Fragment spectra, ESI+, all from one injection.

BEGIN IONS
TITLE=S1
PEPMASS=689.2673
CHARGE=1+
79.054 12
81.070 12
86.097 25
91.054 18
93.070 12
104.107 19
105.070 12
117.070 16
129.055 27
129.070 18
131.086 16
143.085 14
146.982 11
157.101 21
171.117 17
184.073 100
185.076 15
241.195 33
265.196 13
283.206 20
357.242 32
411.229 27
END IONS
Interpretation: Fragments with one fitting formula: 171.117 C13H15+, 157.101 C12H13+, 131.086 C10H11+, 129.070 C10H9+, 117.070 C9H9+, 104.107 C5H14NO+, 91.054 C7H7+, 86.097 C5H12N+. Commonly read as 104.107 (choline), 91.054 (benzyl or tropylium), though other structures fit. Retention 3.8 min.

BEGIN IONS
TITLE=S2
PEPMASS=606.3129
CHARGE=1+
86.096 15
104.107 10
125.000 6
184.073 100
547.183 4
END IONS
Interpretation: Fragments with one fitting formula: 104.107 C5H14NO+, 86.096 C5H12N+. Retention 3.5 min.

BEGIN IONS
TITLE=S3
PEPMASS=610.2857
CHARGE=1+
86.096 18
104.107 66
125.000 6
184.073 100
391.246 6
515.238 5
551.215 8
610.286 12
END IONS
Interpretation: Fragments with one fitting formula: 104.107 C5H14NO+, 86.096 C5H12N+. Commonly read as 104.107 (choline), though other structures fit. Retention 3.8 min.

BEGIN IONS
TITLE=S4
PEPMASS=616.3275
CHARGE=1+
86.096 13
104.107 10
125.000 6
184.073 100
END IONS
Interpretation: Fragments: 104.107 C5H14NO+, 86.096 C5H12N+. A weak lead: LPC 22:6;O3, C30H50NO10P, [M+H]+. (p = 0.64). Retention 3.6 min.

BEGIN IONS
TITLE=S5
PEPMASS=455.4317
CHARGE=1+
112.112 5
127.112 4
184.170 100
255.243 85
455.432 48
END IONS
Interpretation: Ranked ion formulas (unconfirmed): C26H55N4O2+, score 0.78. The first would be C26H54N4O2 as [M+H]+. If C26H55N4O2+: fragment formulas: 255.243 C15H31N2O+, 184.170 C11H22NO+. Retention 3.5 min.

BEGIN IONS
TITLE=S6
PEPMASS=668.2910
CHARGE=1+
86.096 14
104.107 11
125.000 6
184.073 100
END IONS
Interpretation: Fragments with one fitting formula: 104.107 C5H14NO+, 86.096 C5H12N+. Retention 3.5 min.

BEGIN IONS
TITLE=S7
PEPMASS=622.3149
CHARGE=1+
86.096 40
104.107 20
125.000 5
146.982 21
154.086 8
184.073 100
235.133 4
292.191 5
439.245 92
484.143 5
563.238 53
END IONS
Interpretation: Ion formula probably C30H50NNaO9P+. Class: Glycerophospholipids. This scan alone may not settle the call. (p = 0.86). Retention 3.6 min.

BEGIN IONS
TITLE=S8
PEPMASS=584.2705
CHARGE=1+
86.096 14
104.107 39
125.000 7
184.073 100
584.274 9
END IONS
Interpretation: Fragments with one fitting formula: 104.107 C5H14NO+, 86.096 C5H12N+. Commonly read as 104.107 (choline), though other structures fit. Retention 3.6 min.

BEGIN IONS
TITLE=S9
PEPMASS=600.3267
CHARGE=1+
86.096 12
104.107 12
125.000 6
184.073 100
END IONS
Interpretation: Fragment formulas: 125.000 C2H6O4P+, 104.107 C5H14NO+, 86.096 C5H12N+. Probably PC 22:5;O, C30H50NO9P, as [M+H]+. (p = 0.82). Retention 3.7 min.

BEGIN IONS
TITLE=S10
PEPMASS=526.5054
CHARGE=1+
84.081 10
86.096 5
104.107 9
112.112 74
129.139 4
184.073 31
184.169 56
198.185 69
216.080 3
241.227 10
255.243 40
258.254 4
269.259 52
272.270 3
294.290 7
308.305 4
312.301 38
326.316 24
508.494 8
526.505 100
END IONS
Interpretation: Mass differences fit H2O to 508.494. Fragments with one fitting formula: 112.112 C7H14N+, 104.107 C5H14NO+, 86.096 C5H12N+, 84.081 C5H10N+. Retention 3.5 min.

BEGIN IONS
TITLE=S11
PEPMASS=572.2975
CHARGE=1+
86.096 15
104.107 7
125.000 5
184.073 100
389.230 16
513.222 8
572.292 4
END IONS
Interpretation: Ion C28H47NO9P+, likely [M+H]+ of C28H46NO9P; structure open. (p = 0.88). Retention 3.5 min.

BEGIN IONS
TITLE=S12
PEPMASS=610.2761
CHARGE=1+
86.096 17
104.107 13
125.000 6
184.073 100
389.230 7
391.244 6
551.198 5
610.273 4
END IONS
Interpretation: Fragments with one fitting formula: 104.107 C5H14NO+, 86.096 C5H12N+. Retention 3.6 min.

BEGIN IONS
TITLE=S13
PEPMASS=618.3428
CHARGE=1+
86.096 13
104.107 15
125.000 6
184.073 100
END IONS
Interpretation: Fragments with one fitting formula: 104.107 C5H14NO+, 86.096 C5H12N+. Retention 3.5 min.

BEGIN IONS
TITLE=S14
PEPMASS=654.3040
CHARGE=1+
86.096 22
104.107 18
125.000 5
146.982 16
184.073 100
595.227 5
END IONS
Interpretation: Fragments with one fitting formula: 104.107 C5H14NO+, 86.096 C5H12N+. Commonly read as 104.107 (choline), though other structures fit. Retention 3.7 min.

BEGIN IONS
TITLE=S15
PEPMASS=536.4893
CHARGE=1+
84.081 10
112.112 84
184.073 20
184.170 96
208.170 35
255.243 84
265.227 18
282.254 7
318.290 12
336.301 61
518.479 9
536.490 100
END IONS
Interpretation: Fragments with one fitting formula: 112.112 C7H14N+, 84.081 C5H10N+. Retention 3.5 min.

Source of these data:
Organism or sample type: Tunicata
Acquired on: 6545 Q-TOF LC/MS
Preparation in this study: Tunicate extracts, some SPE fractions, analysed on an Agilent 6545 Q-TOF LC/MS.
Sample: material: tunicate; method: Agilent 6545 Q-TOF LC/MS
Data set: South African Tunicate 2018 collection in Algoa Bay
